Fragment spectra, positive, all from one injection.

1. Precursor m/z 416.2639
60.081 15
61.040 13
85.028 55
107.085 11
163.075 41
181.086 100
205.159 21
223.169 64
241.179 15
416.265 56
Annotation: Ion C21H38NO7+, likely [M+H]+ of C21H37NO7; structure open. Likely class: Fatty Acyls. tR 200 s.
Peak formulas, by exact mass: 60.081 = C3H10N+; 85.028 = C4H5O2+; 107.085 = C8H11+; 163.075 = C10H11O2+; 181.086 = C10H13O3+; 205.159 = C14H21O+; 223.169 = C14H23O2+ loss of C7H15NO5; 241.179 = C14H25O3+ loss of C7H13NO4; 416.265 = C21H38NO7+ (precursor)

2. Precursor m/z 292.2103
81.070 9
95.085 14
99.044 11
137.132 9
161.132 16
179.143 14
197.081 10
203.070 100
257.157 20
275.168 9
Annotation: Tentative composition C14H30NO5+. A better scan would help confirm this. Much of the strong signal is not assigned to this ion. tR 202 s.

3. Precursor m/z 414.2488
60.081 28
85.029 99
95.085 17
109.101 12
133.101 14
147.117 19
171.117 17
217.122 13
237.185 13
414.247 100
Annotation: A weak lead: CAR 14:3;O3, C21H35NO7, [M+H]+. tR 202 s.
Peak formulas, by exact mass: 60.081 = C3H10N+; 85.029 = C4H5O2+; 95.085 = C7H11+; 109.101 = C8H13+; 133.101 = C10H13+; 147.117 = C11H15+; 171.117 = C13H15+; 217.122 = C14H17O2+ loss of C7H19NO5; 237.185 = C15H25O2+ loss of C6H11NO5; 414.247 = C21H36NO7+ (precursor)

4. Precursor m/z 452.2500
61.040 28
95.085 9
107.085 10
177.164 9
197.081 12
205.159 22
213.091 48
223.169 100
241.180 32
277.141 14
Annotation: Ion C20H38NO10+, likely [M+NH4]+ of C20H34O10; structure open. tR 202 s.
Peak formulas, by exact mass: 95.085 = C7H11+; 107.085 = C8H11+; 177.164 = C13H21+; 197.081 = C10H13O4+; 205.159 = C14H21O+; 213.091 = C14H13O2+; 223.169 = C14H23O2+; 241.180 = C14H25O3+

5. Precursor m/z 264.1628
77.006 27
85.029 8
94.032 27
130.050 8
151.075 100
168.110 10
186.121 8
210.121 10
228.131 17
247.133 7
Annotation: Tentative formulas, best first: C12H26NO3S+, score 0.19. tR 203 s.

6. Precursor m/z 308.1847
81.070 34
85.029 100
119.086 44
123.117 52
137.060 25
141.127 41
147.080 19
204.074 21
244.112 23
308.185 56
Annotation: Ion C17H26NO4+, likely [M+H]+ of C17H25NO4; structure open. tR 203 s.
Peak formulas, by exact mass: 81.070 = C6H9+; 85.029 = C4H5O2+; 119.086 = C9H11+ loss of C8H15NO4; 123.117 = C9H15+ loss of C8H11NO4; 137.060 = C8H9O2+ loss of C9H17NO2; 141.127 = C9H17O+ loss of C8H9NO3; 147.080 = C10H11O+ loss of C7H15NO3; 308.185 = C17H26NO4+ (precursor)

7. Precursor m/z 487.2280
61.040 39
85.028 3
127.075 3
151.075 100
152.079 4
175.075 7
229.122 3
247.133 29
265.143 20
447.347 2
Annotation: Tentative formulas, best first: C22H35N2O10+, score 0.53. Under C22H35N2O10+: peaks explained: 265.143 C15H21O4+, 247.133 C15H19O3+, 175.075 C11H11O2+, 151.075 C9H11O2+. tR 203 s.

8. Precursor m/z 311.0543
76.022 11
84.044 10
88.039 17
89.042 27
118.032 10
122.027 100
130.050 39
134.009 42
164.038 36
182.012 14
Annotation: [M+H]+ of C10H18N2O3S3; best candidate, uncertain: CSCCCNC(=S)SCC(NC(C)=O)C(=O)O. Likely class: Carboxylic acids and derivatives. tR 204 s.
Candidates for C10H18N2O3S3 [M+H]+, with the chance of each: CSCCCNC(=S)SCC(NC(C)=O)C(=O)O 64%; something else 36%
Peak formulas, by exact mass: 76.022 = C2H6NS+; 84.044 = C4H6NO+; 88.039 = C3H6NO2+; 89.042 = C4H9S+; 118.032 = C4H8NOS+ loss of C6H11NO2S2; 122.027 = C3H8NO2S+ loss of C7H11NOS2; 130.050 = C5H8NO3+ loss of C5H11NS3; 134.009 = C4H8NS2+ loss of C6H11NO3S; 164.038 = C5H10NO3S+ loss of C5H9NS2; 182.012 = C5H12NS3+ loss of C5H7NO3

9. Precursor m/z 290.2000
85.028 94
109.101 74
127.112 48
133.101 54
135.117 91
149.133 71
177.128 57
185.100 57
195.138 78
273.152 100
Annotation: By mass alone: 127.112 C8H15O+, 109.101 C8H13+, 85.028 C4H5O2+. tR 204 s.

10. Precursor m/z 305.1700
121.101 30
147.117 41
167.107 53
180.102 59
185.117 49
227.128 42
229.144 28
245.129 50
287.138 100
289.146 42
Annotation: By mass alone: 147.117 C11H15+, 121.101 C9H13+. tR 204 s.

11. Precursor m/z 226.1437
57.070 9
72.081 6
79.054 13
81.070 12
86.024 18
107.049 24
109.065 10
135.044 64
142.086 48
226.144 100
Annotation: Ion formula C12H20NO3+; adduct and structure open. tR 205 s.
Peak formulas, by exact mass: 57.070 = C4H9+ loss of C8H11NO3; 72.081 = C4H10N+ loss of C8H10O3; 79.054 = C6H7+ loss of C6H13NO3; 81.070 = C6H9+ loss of C6H11NO3; 86.024 = C3H4NO2+ loss of C9H16O; 107.049 = C7H7O+ loss of C5H13NO2; 109.065 = C7H9O+ loss of C5H11NO2; 142.086 = C7H12NO2+ loss of C5H8O; 226.144 = C12H20NO3+ (precursor)

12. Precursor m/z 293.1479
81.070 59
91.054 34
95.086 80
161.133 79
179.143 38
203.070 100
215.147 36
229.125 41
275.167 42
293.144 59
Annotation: By mass alone: 161.133 C12H17+, 95.086 C7H11+, 91.054 C7H7+, 81.070 C6H9+. Often a marker: 91.054 (benzyl or tropylium); isomers are possible. tR 207 s.

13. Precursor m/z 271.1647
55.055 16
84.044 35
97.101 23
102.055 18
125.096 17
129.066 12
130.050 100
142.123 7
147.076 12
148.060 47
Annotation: Ion C13H23N2O4+, likely [M+H]+ of C13H22N2O4; structure open. Likely class: Carboxylic acids and derivatives. tR 208 s.
Peak formulas, by exact mass: 55.055 = C4H7+; 84.044 = C4H6NO+ loss of C9H17NO3; 97.101 = C7H13+ loss of C6H10N2O4; 102.055 = C4H8NO2+ loss of C9H15NO2; 125.096 = C8H13O+ loss of C5H10N2O3; 129.066 = C5H9N2O2+ loss of C8H14O2; 130.050 = C5H8NO3+ loss of C8H15NO; 142.123 = C8H16NO+ loss of C5H7NO3; 147.076 = C5H11N2O3+ loss of C8H12O; 148.060 = C5H10NO4+ loss of C8H13N

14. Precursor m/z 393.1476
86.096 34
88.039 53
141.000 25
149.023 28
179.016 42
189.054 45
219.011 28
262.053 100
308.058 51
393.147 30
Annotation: Ion C19H25N2O5S+, likely [M+H]+ of C19H24N2O5S; structure open. tR 208 s.
Peak formulas, by exact mass: 86.096 = C5H12N+; 88.039 = C3H6NO2+; 141.000 = C6H5O2S+; 149.023 = C8H5O3+; 179.016 = C9H7O2S+; 189.054 = C11H9O3+; 219.011 = C11H7O3S+ loss of C8H18N2O2; 262.053 = C13H12NO3S+ loss of C6H13NO2; 308.058 = C14H14NO5S+ loss of C5H11N; 393.147 = C19H25N2O5S+ (precursor)

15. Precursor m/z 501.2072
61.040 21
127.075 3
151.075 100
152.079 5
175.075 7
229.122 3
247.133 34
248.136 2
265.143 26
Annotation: Tentative formulas, best first: C22H33N2O11+, score 0.62. Under C22H33N2O11+: fragments: 265.143 C15H21O4+, 247.133 C15H19O3+, 175.075 C11H11O2+, 151.075 C9H11O2+. tR 208 s.

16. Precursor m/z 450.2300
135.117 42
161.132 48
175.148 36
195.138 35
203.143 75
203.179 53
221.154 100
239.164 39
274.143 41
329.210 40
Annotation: Tentative formulas, best first: C24H36NO5S+, score 0.81. Under C24H36NO5S+: assigned ions: 329.210 C21H29O3+, 274.143 C16H20NO3+, 239.164 C14H23O3+, 221.154 C14H21O2+, 203.179 C15H23+, 203.143 C14H19O+, 195.138 C12H19O2+, 175.148 C13H19+, 161.132 C12H17+, 135.117 C10H15+. tR 209 s.

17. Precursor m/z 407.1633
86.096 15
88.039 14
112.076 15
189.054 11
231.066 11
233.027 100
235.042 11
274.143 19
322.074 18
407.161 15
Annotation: Ion C20H27N2O5S+, likely [M+H]+ of C20H26N2O5S; structure open. Likely class: Carboxylic acids and derivatives. A better scan would help confirm this. tR 209 s.
Peak formulas, by exact mass: 86.096 = C5H12N+; 88.039 = C3H6NO2+; 112.076 = C6H10NO+; 189.054 = C11H9O3+; 231.066 = C13H11O4+ loss of C7H16N2OS; 233.027 = C12H9O3S+ loss of C8H18N2O2; 235.042 = C12H11O3S+ loss of C8H16N2O2; 274.143 = C16H20NO3+ loss of C4H7NO2S; 322.074 = C15H16NO5S+ loss of C5H11N; 407.161 = C20H27N2O5S+ (precursor)

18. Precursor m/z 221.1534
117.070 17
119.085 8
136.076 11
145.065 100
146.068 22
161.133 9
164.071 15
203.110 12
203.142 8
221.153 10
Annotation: Ion C14H21O2+, likely [M+H]+ of C14H20O2; structure open. Much of the strong signal is not assigned to this ion. tR 210 s.

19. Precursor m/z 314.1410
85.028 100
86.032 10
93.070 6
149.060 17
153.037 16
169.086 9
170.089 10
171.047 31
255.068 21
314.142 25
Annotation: Tentative composition C15H24NO4S+. A better scan would help confirm this. tR 210 s.
Peak formulas, by exact mass: 85.028 = C4H5O2+; 93.070 = C7H9+; 149.060 = C9H9O2+ loss of C6H15NO2S; 153.037 = C8H9OS+ loss of C7H15NO3; 169.086 = C9H13O3+ loss of C6H11NOS; 171.047 = C8H11O2S+ loss of C7H13NO2; 255.068 = C12H15O4S+ loss of C3H9N; 314.142 = C15H24NO4S+ (precursor)

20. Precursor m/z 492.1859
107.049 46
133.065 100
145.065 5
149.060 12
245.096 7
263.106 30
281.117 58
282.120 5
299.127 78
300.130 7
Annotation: [M+NH4]+ of C24H26O10; a weak lead is Enterolactone 3''-glucuronide, O=C1OCC(Cc2cccc(OC3OC(C(=O)O)C(O)C(O)C3O)c2)C1Cc1cccc(O)c1 or something close to it. tR 210 s.
Candidates for C24H26O10 [M+NH4]+, with the chance of each: Enterolactone 3''-glucuronide, O=C1OCC(Cc2cccc(OC3OC(C(=O)O)C(O)C(O)C3O)c2)C1Cc1cccc(O)c1 26%; Enterolactone 3'-glucuronide, O=C1OCC(Cc2cccc(O)c2)C1Cc1cccc(OC2OC(C(=O)O)C(O)C(O)C2O)c1 24%; something else 50%
Peak formulas, by exact mass: 107.049 = C7H7O+; 133.065 = C9H9O+; 145.065 = C10H9O+; 149.060 = C9H9O2+; 245.096 = C18H13O+; 263.106 = C18H15O2+; 281.117 = C18H17O3+; 299.127 = C18H19O4+ loss of C6H11NO6

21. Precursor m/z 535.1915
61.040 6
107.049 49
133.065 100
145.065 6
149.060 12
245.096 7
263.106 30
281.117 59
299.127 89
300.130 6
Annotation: Tentative formulas, best first: C25H31N2O11+, score 0.49. By mass alone: 107.049 C7H7O+. tR 211 s.

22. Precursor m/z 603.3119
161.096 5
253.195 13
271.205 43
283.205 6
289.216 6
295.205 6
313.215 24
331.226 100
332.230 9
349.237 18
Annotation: Tentative formulas, best first: C28H47N2O12+, score 0.25. tR 212 s.

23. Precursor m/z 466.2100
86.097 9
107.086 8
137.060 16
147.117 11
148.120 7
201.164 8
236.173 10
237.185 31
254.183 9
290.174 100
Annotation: By mass alone: 147.117 C11H15+, 107.086 C8H11+, 86.097 C5H12N+. tR 212 s.

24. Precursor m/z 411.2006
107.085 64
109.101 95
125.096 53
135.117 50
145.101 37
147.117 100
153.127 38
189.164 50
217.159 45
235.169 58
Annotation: Tentative composition C21H31O8+. tR 213 s.
Peak formulas, by exact mass: 107.085 = C8H11+; 109.101 = C8H13+; 125.096 = C8H13O+; 135.117 = C10H15+; 145.101 = C11H13+; 147.117 = C11H15+; 153.127 = C10H17O+; 189.164 = C14H21+; 217.159 = C15H21O+ loss of C6H10O7; 235.169 = C15H23O2+ loss of C6H8O6

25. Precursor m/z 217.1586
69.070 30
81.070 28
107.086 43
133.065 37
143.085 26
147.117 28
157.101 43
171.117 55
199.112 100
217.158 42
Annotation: Ion formula C15H21O+; adduct and structure open. tR 214 s.
Peak formulas, by exact mass: 69.070 = C5H9+ loss of C10H12O; 81.070 = C6H9+ loss of C9H12O; 107.086 = C8H11+ loss of C7H10O; 133.065 = C9H9O+ loss of C6H12; 143.085 = C11H11+ loss of C4H10O; 147.117 = C11H15+ loss of C4H6O; 157.101 = C12H13+ loss of C3H8O; 171.117 = C13H15+ loss of C2H6O; 217.158 = C15H21O+ (precursor)

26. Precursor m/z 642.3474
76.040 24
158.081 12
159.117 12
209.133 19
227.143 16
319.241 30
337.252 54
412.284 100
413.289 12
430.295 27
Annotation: [M+H]+ of C32H51NO12; a weak lead is CC(CCC(=O)NCC(=O)O)C1CCC2C3C(O)CC4CC(OC5OC(C(=O)O)C(O)C(O)C5O)CCC4(C)C3CC(O)C12C or something close to it. Likely class: Steroids and steroid derivatives. tR 215 s.
Candidates for C32H51NO12 [M+H]+, with the chance of each: CC(CCC(=O)NCC(=O)O)C1CCC2C3C(O)CC4CC(OC5OC(C(=O)O)C(O)C(O)C5O)CCC4(C)C3CC(O)C12C 19%; CC(CCC(=O)NCC(=O)O)C1CCC2C3CCC4CC(OC5OC(C(=O)O)C(O)C(O)C5O)CC(O)C4(C)C3CC(O)C12C 4%; CC(CCC(=O)NCC(=O)O)C1CCC2C3C(O)CC4CC(O)CCC4(C)C3CC(OC3OC(C(=O)O)C(O)C(O)C3O)C12C (in silico) 3%; something else 74%
Peak formulas, by exact mass: 76.040 = C2H6NO2+; 158.081 = C7H12NO3+; 159.117 = C12H15+; 209.133 = C16H17+; 227.143 = C16H19O+; 319.241 = C24H31+; 337.252 = C24H33O+; 412.284 = C26H38NO3+; 430.295 = C26H40NO4+

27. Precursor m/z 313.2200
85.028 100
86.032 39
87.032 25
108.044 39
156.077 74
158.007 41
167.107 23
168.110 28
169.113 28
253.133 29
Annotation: Tentative composition C17H30NO4+. The selected precursor is its M+1 isotope peak. tR 215 s.

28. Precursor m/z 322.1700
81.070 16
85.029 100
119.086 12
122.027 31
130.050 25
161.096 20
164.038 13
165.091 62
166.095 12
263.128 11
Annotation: By mass alone: 130.050 C5H8NO3+, 119.086 C9H11+, 85.029 C4H5O2+, 81.070 C6H9+. tR 217 s.

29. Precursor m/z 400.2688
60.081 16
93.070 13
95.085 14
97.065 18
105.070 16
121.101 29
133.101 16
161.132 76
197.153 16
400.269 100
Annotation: A weak lead: CAR 14:2;O2, C21H37NO6, [M+H]+. tR 218 s.
Peak formulas, by exact mass: 60.081 = C3H10N+; 93.070 = C7H9+; 95.085 = C7H11+; 97.065 = C6H9O+; 105.070 = C8H9+; 121.101 = C9H13+; 133.101 = C10H13+; 161.132 = C12H17+; 197.153 = C12H21O2+; 400.269 = C21H38NO6+ (precursor)

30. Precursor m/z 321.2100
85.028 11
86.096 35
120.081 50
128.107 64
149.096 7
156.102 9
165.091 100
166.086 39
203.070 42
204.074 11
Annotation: By mass alone: 120.081 C8H10N+, 86.096 C5H12N+, 85.028 C4H5O2+. Often a marker: 120.081 (phenylalanine immonium), 86.096 (leucine or isoleucine immonium); isomers are possible. tR 218 s.

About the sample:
Organism: Homo sapiens
MS platform: Q Exactive
Preparation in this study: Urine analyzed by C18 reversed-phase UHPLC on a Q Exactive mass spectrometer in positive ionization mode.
Run details: clinical group: healthy; method: C18 RP-UHPLC positive mode, Q Exactive; material: urine
Title: SEED Grants - - Urine
Repository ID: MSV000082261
